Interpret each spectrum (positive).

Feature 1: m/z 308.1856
Main peaks: 151.0756 [C9H11O2+] 153.0913 [C9H13O2+] 224.1187 245.1539 [C16H21O2+ (CH5NO2 lost)] 273.1487 [C17H21O3+ (H2O + NH3 lost)] 291.1592 [C17H23O4+ (NH3 lost)]
Other peaks: 81.0697 93.0700 [C7H9+] 95.0856 107.0857 [C8H11+] 109.1013 123.0806 [C8H11O+] 171.0809 177.0913 [C11H13O2+] 199.1492 217.1588 227.1435 [C16H19O+ (CH7NO3 lost)] 276.2684 290.1864
ID: Ion formula probably C17H26NO4+. The call may need more than this one scan. Estimated probability 0.61. Retention time: 8.1 min.

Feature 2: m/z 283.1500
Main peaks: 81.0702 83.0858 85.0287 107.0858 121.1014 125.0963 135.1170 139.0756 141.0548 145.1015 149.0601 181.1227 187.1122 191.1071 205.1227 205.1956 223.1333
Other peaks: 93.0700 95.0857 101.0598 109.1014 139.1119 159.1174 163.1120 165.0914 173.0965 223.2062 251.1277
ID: By mass alone: 159.1174 C12H15+, 145.1015 C11H13+, 139.1119 C9H15O+, 125.0963 C8H13O+, 121.1014 C9H13+, 109.1014 C8H13+, 107.0858 C8H11+, 101.0598 C5H9O2+, 95.0857 C7H11+, 93.0700 C7H9+, 85.0287 C4H5O2+, 83.0858 C6H11+, 81.0702 C6H9+. No formula scored well. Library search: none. Retention time: 7.9 min.

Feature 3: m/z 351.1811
Main peaks: 81.0701 [C6H9+] 95.0857 [C7H11+] 105.0700 [C8H9+] 107.0856 [C8H11+] 121.1013 [C9H13+] 133.1014 [C10H13+] 145.1016 [C11H13+] 149.0967 [C10H13O+] 157.1014 [C12H13+] 171.1171 [C13H15+] 175.1123 [C12H15O+] 185.1326 [C14H17+] 213.1275 [C15H17O+] 245.1537 [C16H21O2+] 255.1381 [C17H19O2+ (C2H8O4 lost)] 259.1707 273.1488 [C17H21O3+ (C2H6O3 lost)] 273.1848 [C18H25O2+ (CH2O4 lost)] 283.1696 287.1637 [C18H23O3+ (CH2O2 + H2O lost)] 301.1438 [C18H21O4+ (CH6O2 lost)] 301.1797 315.1588 [C19H23O4+ (2 H2O lost)] 315.1961 319.1537 [C18H23O5+ (CH4O lost)] 333.1702 [C19H25O5+ (H2O lost)] 333.2067 351.1791 [C19H27O6+ precursor]
ID: Ion C19H27O6+, likely [M+H]+ of C19H26O6; structure open. Estimated probability 0.84. Retention time: 8.2 min.

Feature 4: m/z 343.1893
Main peaks: 81.0701 [C6H9+] 83.0857 [C6H11+] 93.0701 [C7H9+] 95.0857 [C7H11+] 98.9844 [H4O4P+] 101.0963 [C6H13O+] 105.0699 [C8H9+] 107.0859 [C8H11+] 109.0651 [C7H9O+] 109.1015 [C8H13+] 119.0855 [C9H11+] 121.0650 [C8H9O+] 121.1012 [C9H13+] 125.0000 [C2H6O4P+] 133.1016 [C10H13+] 143.0107 [C2H8O5P+] 145.1012 [C11H13+] 149.0966 [C10H13O+] 159.1175 [C12H15+] 173.0964 [C12H13O+] 187.1124 [C13H15O+] 195.1172 199.0737 [C6H16O5P+] 243.0993 [C8H20O6P+] 255.1717 [C11H28O4P+ (C3H4O3 lost)] 311.1956 325.2131 343.1901 [C14H32O7P+ precursor]
ID: Ion C14H32O7P+, likely [M+H]+ of C14H31O7P; structure open. Estimated probability 0.72. Retention time: 8.2 min.
Ranked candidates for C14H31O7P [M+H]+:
bis(2-butoxyethyl) 2-hydroxyethyl phosphate, CCCCOCCOP(=O)(OCCO)OCCOCCCC: 0.17
not listed: 0.83

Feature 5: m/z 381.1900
Main peaks: 79.0547 [C6H7+] 81.0701 [C6H9+] 91.0544 [C7H7+] 93.0701 [C7H9+] 95.0857 [C7H11+] 97.0649 [C6H9O+] 105.0701 [C8H9+] 107.0857 [C8H11+] 109.0650 [C7H9O+] 109.1013 [C8H13+] 119.0859 [C9H11+] 121.0649 [C8H9O+] 121.1013 [C9H13+] 123.0807 [C8H11O+] 131.0858 [C10H11+] 133.1012 [C10H13+] 135.0806 [C9H11O+] 139.1121 [C9H15O+] 145.1014 [C11H13+] 147.0807 [C10H11O+] 157.1013 [C12H13+] 159.1169 [C12H15+] 161.0963 [C11H13O+] 171.1171 [C13H15+] 177.1278 [C12H17O+] 205.1589 [C14H21O+] 303.1609 381.1909 [C20H29O7+ precursor]
ID: Ion formula probably C20H29O7+. Estimated probability 0.78. Retention time: 8.2 min.

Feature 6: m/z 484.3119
Main peaks: 229.1439 [C12H21O4+] 417.1944
Other peaks: 93.0700 [C7H9+] 95.0857 [C7H11+] 99.0442 [C5H7O2+] 105.0702 [C8H9+] 107.0858 [C8H11+] 109.0651 [C7H9O+] 119.0857 [C9H11+] 123.0806 [C8H11O+] 133.1013 [C10H13+] 135.0811 [C9H11O+] 165.0917 [C10H13O2+] 173.0967 [C12H13O+] 269.1550 283.1327 297.1493 311.1652 339.1602 357.1700 371.1863 389.1956 399.1802 431.2059 435.1582 435.2034 447.3459 484.3056 [C26H46NO5S+ precursor]
ID: Ion formula probably C26H46NO5S+. A better scan would help confirm this. Estimated probability 0.78. Retention time: 7.9 min.

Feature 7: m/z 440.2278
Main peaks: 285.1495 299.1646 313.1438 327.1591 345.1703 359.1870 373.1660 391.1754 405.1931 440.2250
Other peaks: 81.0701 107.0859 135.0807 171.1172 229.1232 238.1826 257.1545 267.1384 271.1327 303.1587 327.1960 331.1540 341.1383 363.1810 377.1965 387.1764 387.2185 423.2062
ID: By mass alone: 171.1172 C13H15+, 135.0807 C9H11O+, 107.0859 C8H11+, 81.0701 C6H9+. No formula scored well. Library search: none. Retention time: 7.9 min.

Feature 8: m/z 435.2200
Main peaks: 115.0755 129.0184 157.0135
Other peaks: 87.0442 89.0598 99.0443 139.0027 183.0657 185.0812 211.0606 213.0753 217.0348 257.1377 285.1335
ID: By mass alone: 157.0135 C6H5O5+, 129.0184 C5H5O4+, 115.0755 C6H11O2+. No formula scored well. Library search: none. Retention time: 7.9 min.

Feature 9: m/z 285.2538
Main peaks: 170.1542 [C10H20NO+] 198.1492 [C11H20NO2+ (C5H13N lost)]
Other peaks: 85.0650 [C5H9O+] 88.1123 [C5H14N+] 95.0856 99.0444 105.0699 107.0859 119.0860 133.1013 147.1170 197.1650 [C11H21N2O+ (C5H12O lost)] 207.1382 267.2437
ID: [M+H]+ of C16H32N2O2; best candidate, uncertain: N,N'-dipentylhexanediamide, CCCCCNC(=O)CCCCC(=O)NCCCCC. Likely class: Fatty Acyls. Estimated probability 0.57. Retention time: 8.1 min.
Ranked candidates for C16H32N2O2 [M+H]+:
N,N'-dipentylhexanediamide, CCCCCNC(=O)CCCCC(=O)NCCCCC: 0.57
N,N'-bis(3-methylbutyl)hexanediamide, CC(C)CCNC(=O)CCCCC(=O)NCCC(C)C: 0.06
not listed: 0.37

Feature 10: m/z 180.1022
Main peaks: 137.0473 [C7H7NO2+•] 152.0708 [C8H10NO2+ (C2H4 lost)] 165.0787 [C9H11NO2+•] 180.1021 [C10H14NO2+ precursor]
Other peaks: 97.9915 105.0339 106.0372 116.0020 120.0445 [C7H6NO+ (C3H8O lost)]
ID: [M+H]+ of C10H13NO2; best candidate, uncertain: ethyl 4-(methylamino)benzoate, CCOC(=O)c1ccc(NC)cc1. Likely class: Benzene and substituted derivatives. Estimated probability 0.54. Retention time: 8.1 min.
Ranked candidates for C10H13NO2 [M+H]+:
ethyl 4-(methylamino)benzoate, CCOC(=O)c1ccc(NC)cc1: 0.54
not listed: 0.46

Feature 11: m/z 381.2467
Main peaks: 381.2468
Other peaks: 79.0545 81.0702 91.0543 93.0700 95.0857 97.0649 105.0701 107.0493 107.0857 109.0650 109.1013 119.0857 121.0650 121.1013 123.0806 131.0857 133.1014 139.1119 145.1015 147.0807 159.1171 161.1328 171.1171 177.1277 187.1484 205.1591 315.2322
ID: By mass alone: 171.1171 C13H15+, 161.1328 C12H17+, 159.1171 C12H15+, 145.1015 C11H13+, 139.1119 C9H15O+, 133.1014 C10H13+, 131.0857 C10H11+, 123.0806 C8H11O+, 121.1013 C9H13+, 121.0650 C8H9O+, 119.0857 C9H11+, 109.1013 C8H13+, 109.0650 C7H9O+, 107.0857 C8H11+, 107.0493 C7H7O+, 105.0701 C8H9+, 97.0649 C6H9O+, 95.0857 C7H11+, 93.0700 C7H9+, 91.0543 C7H7+, 81.0702 C6H9+, 79.0545 C6H7+. Often a marker: 91.0543 (benzyl or tropylium); isomers are possible. Ranked ion formulas (unconfirmed): C22H37O3S+, score 0.33. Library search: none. Retention time: 8.2 min.

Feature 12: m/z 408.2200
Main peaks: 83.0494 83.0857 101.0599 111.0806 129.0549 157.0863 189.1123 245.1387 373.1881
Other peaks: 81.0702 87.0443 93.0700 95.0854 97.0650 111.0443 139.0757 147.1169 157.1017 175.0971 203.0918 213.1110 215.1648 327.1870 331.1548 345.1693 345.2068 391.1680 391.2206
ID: By mass alone: 157.1017 C12H13+, 157.0863 C8H13O3+, 147.1169 C11H15+, 139.0757 C8H11O2+, 129.0549 C6H9O3+, 111.0806 C7H11O+, 111.0443 C6H7O2+, 101.0599 C5H9O2+, 97.0650 C6H9O+, 95.0854 C7H11+, 93.0700 C7H9+, 87.0443 C4H7O2+, 83.0857 C6H11+, 83.0494 C5H7O+, 81.0702 C6H9+. No formula scored well. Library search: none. Retention time: 8.2 min.

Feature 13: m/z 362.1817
Main peaks: 87.0443 [C4H7O2+] 155.0706 [C8H11O3+] 345.1555 [C16H25O8+ (NH3 lost)]
Other peaks: 97.0652 125.0599 143.0706 [C7H11O3+] 173.0815 [C8H13O4+] 241.1070 [C12H17O5+] 259.1176 [C12H19O6+]
ID: [M+NH4]+ of C16H24O8; best candidate, uncertain: CC1CC(=O)OC(C)CC(=O)OC(C)CC(=O)OC(C)CC(=O)O1. Estimated probability 0.59. Retention time: 8.1 min.
Ranked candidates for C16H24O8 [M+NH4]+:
CC1CC(=O)OC(C)CC(=O)OC(C)CC(=O)OC(C)CC(=O)O1: 0.59
not listed: 0.41

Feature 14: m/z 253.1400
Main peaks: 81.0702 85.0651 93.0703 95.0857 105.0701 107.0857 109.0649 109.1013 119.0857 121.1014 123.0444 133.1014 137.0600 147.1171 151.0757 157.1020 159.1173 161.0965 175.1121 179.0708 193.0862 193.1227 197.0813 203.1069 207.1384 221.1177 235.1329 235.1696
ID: By mass alone: 109.1013 C8H13+, 95.0857 C7H11+, 85.0651 C5H9O+, 81.0702 C6H9+. No formula scored well. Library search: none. Retention time: 8.2 min.

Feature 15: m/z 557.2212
Main peaks: 195.0632 [C8H12NaO4+] 281.0998 [C12H18NaO6+] 299.1103 [C12H20NaO7+] 367.1370 [C16H24NaO8+] 557.2209 [C24H38NaO13+ precursor]
Other peaks: 89.0598 99.0442 [C5H7O2+] 107.0857 119.0856 121.0650 121.1013 135.0809 147.0803 213.0738 [C8H14NaO5+] 385.1480 [C16H26NaO9+] 453.1739 [C20H30NaO10+] 471.1840 [C20H32NaO11+ (C4H6O2 lost)]
ID: Likely CC(O)CC(=O)OC(C)CC(=O)OC(C)CC(=O)OC(C)CC(=O)OC(C)CC(=O)OC(C)CC(=O)O (C24H38O13, [M+Na]+). Estimated probability 0.79. Retention time: 8.1 min.
Ranked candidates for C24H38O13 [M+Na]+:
CC(O)CC(=O)OC(C)CC(=O)OC(C)CC(=O)OC(C)CC(=O)OC(C)CC(=O)OC(C)CC(=O)O: 0.79
not listed: 0.21

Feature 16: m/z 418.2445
Main peaks: 206.1544 [C13H20NO+] 224.1651 [C13H22NO2+]
Other peaks: 83.0492 93.0700 95.0492 95.0855 103.0391 [C4H7O3+] 107.0856 109.0648 115.0757 157.0133 163.1122 164.1072 [C10H14NO+] 180.0661 [C9H10NO3+] 181.0690 191.1075 195.1378 [C12H19O2+] 205.1225 238.1806 [C14H24NO2+] 256.1912 291.1585 294.1706 319.1539 326.1969 [C17H28NO5+ (C3H8O3 lost)] 337.1652 351.1814 386.2690 401.1956
ID: Ion formula probably C20H36NO8+. A better scan would help confirm this. Estimated probability 0.72. Retention time: 7.9 min.

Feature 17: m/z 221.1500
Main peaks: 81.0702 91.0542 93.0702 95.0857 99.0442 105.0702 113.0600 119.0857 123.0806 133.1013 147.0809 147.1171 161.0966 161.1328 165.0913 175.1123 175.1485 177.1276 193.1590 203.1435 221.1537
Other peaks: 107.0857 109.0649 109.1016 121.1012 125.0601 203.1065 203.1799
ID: By mass alone: 113.0600 C6H9O2+, 109.1016 C8H13+, 99.0442 C5H7O2+, 95.0857 C7H11+, 81.0702 C6H9+. No formula scored well. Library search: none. Retention time: 8.0 min.

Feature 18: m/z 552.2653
Main peaks: 87.0443 [C4H7O2+] 155.0705 [C8H11O3+] 173.0813 [C8H13O4+] 259.1176 [C12H19O6+]
Other peaks: 89.0597 99.0442 105.0546 [C4H9O3+] 191.0915 [C8H15O5+] 241.1073 [C12H17O5+] 277.1282 [C12H21O7+] 345.1550 [C16H25O8+] 363.1634 447.3479
ID: Likely CC(O)CC(=O)OC(C)CC(=O)OC(C)CC(=O)OC(C)CC(=O)OC(C)CC(=O)OC(C)CC(=O)O (C24H38O13, [M+NH4]+). Estimated probability 0.76. Retention time: 8.1 min.
Ranked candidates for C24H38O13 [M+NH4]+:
CC(O)CC(=O)OC(C)CC(=O)OC(C)CC(=O)OC(C)CC(=O)OC(C)CC(=O)OC(C)CC(=O)O: 0.76
not listed: 0.24

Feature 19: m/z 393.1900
Main peaks: 81.0702 [C6H9+] 95.0860 [C7H11+] 105.0701 [C8H9+] 107.0859 [C8H11+] 109.0649 [C7H9O+] 119.0856 [C9H11+] 121.1015 [C9H13+] 133.1015 [C10H13+] 135.0807 [C9H11O+] 143.0858 [C11H11+] 145.1016 [C11H13+] 157.1012 [C12H13+] 159.1170 [C12H15+] 169.1021 [C13H13+] 187.1119 [C13H15O+] 213.1276 [C15H17O+] 255.1386 [C17H19O2+] 269.1536 [C18H21O2+] 297.1490 [C19H21O3+ (C2H8O4 lost)] 301.1440 [C18H21O4+ (C3H8O3 lost)] 315.1602 [C19H23O4+ (C2H6O3 lost)] 329.1758 [C20H25O4+ (CH2O2 + H2O lost)] 333.1710 [C19H25O5+ (C2H4O2 lost)] 343.1557 347.1863 [C20H27O5+ (CH2O2 lost)] 361.1662 [C20H25O6+ (CH4O lost)] 375.1810 [C21H27O6+ (H2O lost)] 393.1902 [C21H29O7+ precursor]
ID: Ion C21H29O7+, likely [M+H]+ of C21H28O7; structure open. Estimated probability 0.75. Retention time: 7.9 min.

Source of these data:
Source given for the study: environmental samples
Instrument: Q Exactive
This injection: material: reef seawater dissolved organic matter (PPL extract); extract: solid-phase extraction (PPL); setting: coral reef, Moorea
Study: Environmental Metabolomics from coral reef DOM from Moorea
